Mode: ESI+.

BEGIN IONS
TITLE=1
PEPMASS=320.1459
70.0655 10 C4H8N+
72.0811 100 C4H10N+
74.0240 10 C2H4NO2+
84.0812 11 C5H10N+
110.0717 27 C5H8N3+
123.0443 10 C7H7O2+
124.0761 21 C7H10NO+
128.0169 9
128.0712 9 C6H10NO2+
141.1026 15 C7H13N2O+
156.0772 11 C6H10N3O2+
169.0287 10
187.1082 33 C8H15N2O3+
200.0381 29
END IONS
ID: Likely formula C12H21N3O7 ([M+H]+, ion C12H22N3O7+). Confidence 0.81. Energy setting: 40.

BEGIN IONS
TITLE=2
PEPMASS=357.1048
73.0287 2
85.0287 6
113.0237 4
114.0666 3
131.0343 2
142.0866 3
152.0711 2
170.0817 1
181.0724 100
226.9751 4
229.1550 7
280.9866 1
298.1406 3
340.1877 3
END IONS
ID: Mass differences fit C6H8O6 to 181.0724. By mass alone: 85.0287 C4H5O2+. Formula candidates: C13H17N4O8+ (score 0.42, explains 66%). Energy setting: 30.

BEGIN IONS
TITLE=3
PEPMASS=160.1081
55.9346 12
56.0495 3
56.9424 13
57.0449 100 C2H5N2+
64.9423 4
68.0496 4
69.0337 15 C4H5O+ (C2H9N3O lost)
72.9373 24
79.0293 4 C4H3N2+ (C2H11NO2 lost)
81.9451 4
86.0602 9 C4H8NO+ (C2H6N2O lost)
90.9479 9
106.0401 3
117.9663 11
END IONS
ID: Likely formula C6H13N3O2 ([M+H]+, ion C6H14N3O2+). Confidence 0.81. Energy setting: 80.

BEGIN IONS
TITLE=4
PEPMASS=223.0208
74.0061 19 C2H4NS+
76.0218 5 C2H6NS+
90.9804 4
96.0447 6 C5H6NO+
105.0008 5 C3H5O2S+
105.9783 2
122.0273 100 C3H8NO2S+
139.0505 15 C6H7N2O2+ (H4OS2 lost)
141.0254 2
153.0774 7
167.0567 2
177.0662 4
177.9994 2
205.0611 2
END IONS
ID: Tentative composition C6H11N2O3S2+. Likely class: Carboxylic acids and derivatives. Confidence 0.84. Energy setting: 30.

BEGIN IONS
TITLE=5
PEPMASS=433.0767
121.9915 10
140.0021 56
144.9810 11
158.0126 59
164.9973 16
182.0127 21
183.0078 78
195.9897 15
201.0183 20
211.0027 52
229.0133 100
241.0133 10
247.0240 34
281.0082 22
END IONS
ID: Unknown. Energy setting: 50.

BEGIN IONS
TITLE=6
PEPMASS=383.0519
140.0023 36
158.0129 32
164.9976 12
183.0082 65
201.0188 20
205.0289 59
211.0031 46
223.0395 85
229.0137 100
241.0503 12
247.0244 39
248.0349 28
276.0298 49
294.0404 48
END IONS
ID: Formula candidates: C10H17N4O8P2+ (score 0.22, explains 100%). Energy setting: 40.

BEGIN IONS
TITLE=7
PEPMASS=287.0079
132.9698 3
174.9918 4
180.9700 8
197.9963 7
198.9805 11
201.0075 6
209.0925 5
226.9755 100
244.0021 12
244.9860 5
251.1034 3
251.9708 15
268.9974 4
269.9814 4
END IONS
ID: Mass differences fit H2O + NH3 to 251.9708, HNCO to 244.0021. Energy setting: 25.

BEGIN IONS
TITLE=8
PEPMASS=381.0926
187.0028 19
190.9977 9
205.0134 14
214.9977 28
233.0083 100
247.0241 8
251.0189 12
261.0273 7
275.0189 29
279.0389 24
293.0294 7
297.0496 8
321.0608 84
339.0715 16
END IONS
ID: Formula candidates: C16H17N2O9+ (score 0.18, explains 85%). Energy setting: 20.

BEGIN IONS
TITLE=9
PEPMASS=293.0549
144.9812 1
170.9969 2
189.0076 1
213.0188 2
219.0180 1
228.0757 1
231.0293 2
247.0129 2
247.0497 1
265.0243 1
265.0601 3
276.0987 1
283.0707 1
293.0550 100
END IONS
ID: Reads as metal adduct ion. Confidence 0.63. Energy setting: 10.

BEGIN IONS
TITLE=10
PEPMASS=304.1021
70.0652 16 C4H8N+
84.0443 10 C4H6NO+
84.0810 24 C5H10N+
85.0285 28 C4H5O2+
114.0662 16 C4H8N3O+
116.0706 32 C5H10NO2+
125.0233 13 C6H5O3+
141.0182 29
161.9838 17
172.0593 100 C6H7N5Na+
174.9914 24
188.9830 10
193.0019 10
226.9748 17
END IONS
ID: Tentative composition C11H15N5NaO4+. Confidence 0.66. Energy setting: 40.
Candidates for C11H15N5O4 [M+Na]+, with the chance of each: 1-Methyladenosine, Cn1cnc2c(ncn2C2OC(CO)C(O)C2O)c1=N: 0.32; N6-Methyladenosine, CNc1ncnc2c1ncn2C1OC(CO)C(O)C1O: 0.08; something else: 0.60

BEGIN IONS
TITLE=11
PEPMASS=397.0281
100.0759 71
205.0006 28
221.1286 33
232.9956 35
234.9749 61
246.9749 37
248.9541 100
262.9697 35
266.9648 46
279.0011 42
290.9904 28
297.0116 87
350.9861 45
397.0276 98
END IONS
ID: Mass differences fit C2H6O to 350.9861, C6H10O5 to 234.9749. Formula candidates: C11H14N2O12P+ (score 0.88, explains 92%). Top candidate: [M+H]+ of C11H13N2O12P. If C11H14N2O12P+: peaks explained: 350.9861 C9H8N2O11P+, 297.0116 C7H10N2O9P+, 290.9904 C9H8O9P+, 279.0011 C7H8N2O8P+, 266.9648 C5H4N2O9P+, 262.9697 C6H4N2O8P+, 246.9749 C6H4N2O7P+, 234.9749 C5H4N2O7P+, 232.9956 C6H6N2O6P+, 205.0006 C5H6N2O5P+, 100.0759 C5H10NO+. Energy setting: 20.

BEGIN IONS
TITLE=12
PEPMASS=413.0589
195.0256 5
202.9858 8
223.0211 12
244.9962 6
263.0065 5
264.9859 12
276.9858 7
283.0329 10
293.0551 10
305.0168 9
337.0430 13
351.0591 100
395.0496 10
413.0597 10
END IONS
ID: Mass differences fit H2O to 395.0496. Formula candidates: C12H18N2O12P+ (score 0.45, explains 88%). Energy setting: 20.

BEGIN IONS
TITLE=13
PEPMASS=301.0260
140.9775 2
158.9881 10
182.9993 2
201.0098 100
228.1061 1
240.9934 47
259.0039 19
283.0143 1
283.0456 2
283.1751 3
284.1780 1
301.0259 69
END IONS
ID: Formula candidates: C7H14N2O7PS+ (score 0.86, explains 80%). If C7H14N2O7PS+: peaks explained: 259.0039 C6H12O7PS+, 240.9934 C6H10O6PS+, 201.0098 C3H10N2O4PS+, 158.9881 C2H8O4PS+. Energy setting: 10.

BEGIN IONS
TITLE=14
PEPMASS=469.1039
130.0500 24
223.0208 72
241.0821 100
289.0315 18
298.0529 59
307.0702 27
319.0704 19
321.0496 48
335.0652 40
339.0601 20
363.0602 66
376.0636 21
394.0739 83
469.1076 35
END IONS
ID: By mass alone: 130.0500 C5H8NO3+. Energy setting: 20.

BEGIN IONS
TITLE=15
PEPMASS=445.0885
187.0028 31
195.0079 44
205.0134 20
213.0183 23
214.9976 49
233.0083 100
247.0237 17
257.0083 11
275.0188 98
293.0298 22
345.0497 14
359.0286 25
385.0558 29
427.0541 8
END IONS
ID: Formula candidates: C20H17N2O10+ (score 0.79, explains 91%). If C20H17N2O10+: fragment formulas: 385.0558 C19H13O9+, 293.0298 C13H9O8+, 275.0188 C13H7O7+, 247.0237 C12H7O6+. Energy setting: 20.

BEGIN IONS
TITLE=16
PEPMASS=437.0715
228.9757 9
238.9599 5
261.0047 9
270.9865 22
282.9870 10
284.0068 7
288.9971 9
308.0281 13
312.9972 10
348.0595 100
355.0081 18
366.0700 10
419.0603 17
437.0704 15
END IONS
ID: Mass differences fit H2O to 419.0603, C5H7NO3 to 308.0281. Formula candidates: C19H18N4NaO3S2+ (score 0.08, explains 100%). Energy setting: 25.

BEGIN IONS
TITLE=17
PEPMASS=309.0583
110.0715 14
154.0502 6
156.0771 9
181.0109 25 C6H6NaO5+
186.9691 5
199.0216 100 C6H8NaO6+
220.0639 7
229.0136 9
247.0242 5
250.1078 11
263.1144 19
281.0086 13
290.9692 5
309.0586 15 precursor
END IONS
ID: Tentative composition C12H14NaO8+. Confidence 0.59. Energy setting: 20.
Candidates for C12H14O8 [M+Na]+, with the chance of each: Diphenol glucuronide, O=C(O)C1OC(Oc2ccccc2O)C(O)C(O)C1O: 0.29; O=C(O)C1OC(Oc2cccc(O)c2)C(O)C(O)C1O: 0.14; Quinol glucuronide, O=C(O)C1OC(Oc2ccc(O)cc2)C(O)C(O)C1O: 0.05; something else: 0.52

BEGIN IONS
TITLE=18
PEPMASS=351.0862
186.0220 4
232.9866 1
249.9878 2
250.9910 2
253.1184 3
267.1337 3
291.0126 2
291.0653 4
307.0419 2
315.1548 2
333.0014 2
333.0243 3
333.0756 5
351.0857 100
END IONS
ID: Tentative composition C20H15O6+. A better scan would help confirm this. Energy setting: 15.

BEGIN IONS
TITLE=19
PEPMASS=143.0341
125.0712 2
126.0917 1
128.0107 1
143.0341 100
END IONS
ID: Tentative composition C6H7O4+. Energy setting: 10.

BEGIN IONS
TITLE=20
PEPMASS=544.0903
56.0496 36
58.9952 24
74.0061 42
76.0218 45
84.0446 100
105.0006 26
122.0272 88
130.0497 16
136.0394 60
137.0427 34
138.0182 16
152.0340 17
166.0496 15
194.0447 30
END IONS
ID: By mass alone: 152.0340 C7H6NO3+, 130.0497 C5H8NO3+, 84.0446 C4H6NO+, 56.0496 C3H6N+. Energy setting: 80.

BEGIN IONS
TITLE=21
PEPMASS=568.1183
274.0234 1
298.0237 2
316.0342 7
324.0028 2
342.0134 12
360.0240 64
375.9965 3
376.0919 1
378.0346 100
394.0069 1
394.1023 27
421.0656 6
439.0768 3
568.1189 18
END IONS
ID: Not annotated. Energy setting: 20.

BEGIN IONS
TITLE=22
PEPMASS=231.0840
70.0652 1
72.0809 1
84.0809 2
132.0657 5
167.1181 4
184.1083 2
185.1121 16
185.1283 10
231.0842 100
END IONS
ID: By mass alone: 84.0809 C5H10N+, 72.0809 C4H10N+. Energy setting: 20.

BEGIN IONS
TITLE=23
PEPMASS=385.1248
209.0925 100 C10H13N2O3+
233.0082 1
241.0319 1
268.9861 1
275.0193 2
287.0076 2
325.0049 1
325.0538 1
339.0331 1
367.0190 6
368.0175 3
385.1251 57 precursor
END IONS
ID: Tentative composition C16H21N2O9+. A better scan would help confirm this. Confidence 0.70. Energy setting: 10.

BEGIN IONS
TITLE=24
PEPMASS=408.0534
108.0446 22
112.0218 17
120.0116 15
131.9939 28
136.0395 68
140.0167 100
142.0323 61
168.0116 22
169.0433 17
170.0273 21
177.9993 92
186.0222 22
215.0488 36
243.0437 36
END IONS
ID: Formula candidates: C13H18N3O8S2+ (score 0.82, explains 100%). Top candidate: [M+H]+ of C13H17N3O8S2. If C13H18N3O8S2+: main product ions: 243.0437 C9H11N2O4S+, 215.0488 C8H11N2O3S+, 186.0222 C7H8NO3S+, 170.0273 C7H8NO2S+, 169.0433 C7H9N2OS+, 168.0116 C7H6NO2S+, 142.0323 C6H8NOS+, 140.0167 C6H6NOS+, 136.0395 C7H6NO2+, 120.0116 C3H6NO2S+, 112.0218 C5H6NS+, 108.0446 C6H6NO+. Energy setting: 40.

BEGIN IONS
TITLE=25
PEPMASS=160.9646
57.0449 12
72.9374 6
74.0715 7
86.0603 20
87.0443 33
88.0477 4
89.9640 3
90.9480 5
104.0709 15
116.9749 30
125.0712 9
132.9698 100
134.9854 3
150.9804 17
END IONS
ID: Reads as inorganic or metal-containing ion. A better scan would help confirm this. Confidence 0.78. Energy setting: 25.

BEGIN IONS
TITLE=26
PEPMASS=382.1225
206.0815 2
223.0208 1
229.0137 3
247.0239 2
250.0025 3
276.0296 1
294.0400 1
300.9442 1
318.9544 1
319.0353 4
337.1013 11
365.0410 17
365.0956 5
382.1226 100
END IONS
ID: Mass differences fit NH3 to 365.0956, CH3NO to 337.1013. Energy setting: 20.

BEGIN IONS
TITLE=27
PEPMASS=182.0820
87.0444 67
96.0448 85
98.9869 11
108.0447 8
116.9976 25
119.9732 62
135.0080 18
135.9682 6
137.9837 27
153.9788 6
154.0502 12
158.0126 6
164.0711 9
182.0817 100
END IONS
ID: Mass differences fit H2O to 164.0711, C2H4 to 154.0502. By mass alone: 154.0502 C7H8NO3+, 108.0447 C6H6NO+, 96.0448 C5H6NO+, 87.0444 C4H7O2+. Energy setting: 20.

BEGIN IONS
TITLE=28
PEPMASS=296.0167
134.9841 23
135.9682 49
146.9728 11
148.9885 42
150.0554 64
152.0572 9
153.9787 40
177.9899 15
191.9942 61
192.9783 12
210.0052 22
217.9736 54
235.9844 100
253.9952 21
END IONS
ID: Unknown. Energy setting: 25.

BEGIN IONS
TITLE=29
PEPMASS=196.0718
121.0397 100 C6H5N2O+ (C2H5NO2 lost)
125.0236 1
196.0719 47 precursor
END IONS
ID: Likely formula C8H9N3O3 ([M+H]+, ion C8H10N3O3+). Confidence 0.88. Energy setting: 10.

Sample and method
Study organism: Homo sapiens
Dataset: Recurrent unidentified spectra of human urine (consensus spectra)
